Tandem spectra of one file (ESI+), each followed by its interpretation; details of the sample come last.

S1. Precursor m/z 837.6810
strong, over 33%: m/z 654.6148 [C42H81NNaO2+ (C5H14NO4P lost)]
medium, 8 to 33%: m/z 146.9816 [C2H5NaO4P+] / 184.0731 / 778.6072 [C44H86NNaO6P+ (C3H9N lost)]
Result: Probably SM 42:1;O2, C47H95N2O6P, as [M+Na]+. It comes off at 3470 s.

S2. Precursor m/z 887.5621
strong, over 33%: m/z 282.9951 / 627.5864 [C46H75+]
medium, 8 to 33%: m/z 605.6063
weak, up to 8%: m/z 341.3144 / 645.7303 / 869.5097
Result: Tentatively the lipid PI 38:4 (C47H83O13P, [M+H]+). A better scan would help confirm this. It comes off at 3476 s.

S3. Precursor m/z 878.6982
strong, over 33%: m/z 184.0011 [C3H7NO6P+] / 737.7158 [C51H93O2+ (CH4NO5P lost)]
weak, up to 8%: m/z 819.6555
Result: Best ion formula, uncertain: C52H97NO7P+. It comes off at 3481 s.

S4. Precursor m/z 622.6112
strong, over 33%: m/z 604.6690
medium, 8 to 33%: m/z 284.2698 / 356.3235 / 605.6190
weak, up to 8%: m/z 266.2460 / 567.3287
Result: Composition C40H80NO3+; not identified further. A better scan would help confirm this. It comes off at 3482 s.

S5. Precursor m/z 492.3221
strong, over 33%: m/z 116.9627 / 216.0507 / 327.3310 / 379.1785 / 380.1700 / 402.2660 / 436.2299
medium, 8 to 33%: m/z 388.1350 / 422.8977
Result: Best ion formula, uncertain: C28H47NO4P+. This ion alone may not settle the call. It comes off at 3486 s.

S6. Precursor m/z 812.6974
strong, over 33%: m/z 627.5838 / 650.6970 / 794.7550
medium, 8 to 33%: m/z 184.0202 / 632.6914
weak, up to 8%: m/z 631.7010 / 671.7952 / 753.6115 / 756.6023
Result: Best ion formula, uncertain: C48H94NO8+. It comes off at 3490 s.

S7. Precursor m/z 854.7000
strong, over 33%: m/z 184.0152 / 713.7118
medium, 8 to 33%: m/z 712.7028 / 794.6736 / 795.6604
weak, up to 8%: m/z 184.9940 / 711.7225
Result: Best ion formula, uncertain: C50H97NO7P+. A better scan would help confirm this. It comes off at 3493 s.

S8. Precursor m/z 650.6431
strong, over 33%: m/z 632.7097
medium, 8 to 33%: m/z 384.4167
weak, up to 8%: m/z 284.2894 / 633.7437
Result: Composition C42H84NO3+; not identified further. A better scan would help confirm this. Some main peaks are unassigned, so the spectrum may be mixed. It comes off at 3498 s.

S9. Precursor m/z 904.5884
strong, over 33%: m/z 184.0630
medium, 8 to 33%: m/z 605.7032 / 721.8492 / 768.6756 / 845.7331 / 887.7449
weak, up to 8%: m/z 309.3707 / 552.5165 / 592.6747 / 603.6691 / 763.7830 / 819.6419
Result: Best ion formula, uncertain: C47H87NO13P+. A better scan would help confirm this. It comes off at 3501 s.

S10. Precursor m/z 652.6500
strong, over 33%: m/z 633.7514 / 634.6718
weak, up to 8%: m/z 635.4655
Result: Best ion formula, uncertain: C42H84NO3+. What was isolated is the M+2 isotope of that ion. It comes off at 3513 s.

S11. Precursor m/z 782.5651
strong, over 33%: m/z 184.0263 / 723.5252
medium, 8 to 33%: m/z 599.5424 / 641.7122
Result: Best ion formula, uncertain: C42H82NNaO8P+. A better scan would help confirm this. It comes off at 3515 s.

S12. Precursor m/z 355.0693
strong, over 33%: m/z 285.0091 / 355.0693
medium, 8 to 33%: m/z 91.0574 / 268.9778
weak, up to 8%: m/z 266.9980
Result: Likely siloxane background ion. It comes off at 3518 s.

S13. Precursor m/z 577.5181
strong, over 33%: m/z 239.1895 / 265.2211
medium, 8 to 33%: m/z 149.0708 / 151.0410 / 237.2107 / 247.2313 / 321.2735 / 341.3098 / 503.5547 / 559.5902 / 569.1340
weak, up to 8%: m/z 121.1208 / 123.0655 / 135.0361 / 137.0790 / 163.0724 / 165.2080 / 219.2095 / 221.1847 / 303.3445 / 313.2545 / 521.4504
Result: Best ion formula, uncertain: C37H69O4+. A better scan would help confirm this. Some main peaks are unassigned, so the spectrum may be mixed. It comes off at 3524 s.

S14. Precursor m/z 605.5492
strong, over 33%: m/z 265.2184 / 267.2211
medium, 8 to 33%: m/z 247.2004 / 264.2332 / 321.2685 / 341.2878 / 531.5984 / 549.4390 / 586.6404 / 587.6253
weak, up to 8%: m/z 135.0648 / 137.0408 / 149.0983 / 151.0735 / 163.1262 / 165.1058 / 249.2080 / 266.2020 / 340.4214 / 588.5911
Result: Composition C39H73O4+; not identified further. A better scan would help confirm this. It comes off at 3532 s.

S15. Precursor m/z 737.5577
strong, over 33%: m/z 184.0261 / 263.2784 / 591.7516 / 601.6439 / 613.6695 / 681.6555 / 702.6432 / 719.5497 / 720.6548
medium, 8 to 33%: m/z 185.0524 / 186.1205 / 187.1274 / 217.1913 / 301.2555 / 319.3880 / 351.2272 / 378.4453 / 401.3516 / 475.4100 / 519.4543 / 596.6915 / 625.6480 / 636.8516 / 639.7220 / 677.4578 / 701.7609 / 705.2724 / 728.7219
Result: Best ion formula, uncertain: C42H78N2O6P+. A better scan would help confirm this. Some main peaks are unassigned, so the spectrum may be mixed. It comes off at 3533 s.

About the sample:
Organism or sample type: Homo sapiens
Instrument: LTQ Orbitrap Velos
Preparation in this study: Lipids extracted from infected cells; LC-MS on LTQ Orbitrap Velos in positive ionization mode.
Sample metadata: dose: MOI 5; strain: 2B4; material: cells; treatment: mock infection; time: 48 h post-infection; method: lipidomics, positive ionization, LTQ Orbitrap Velos
Data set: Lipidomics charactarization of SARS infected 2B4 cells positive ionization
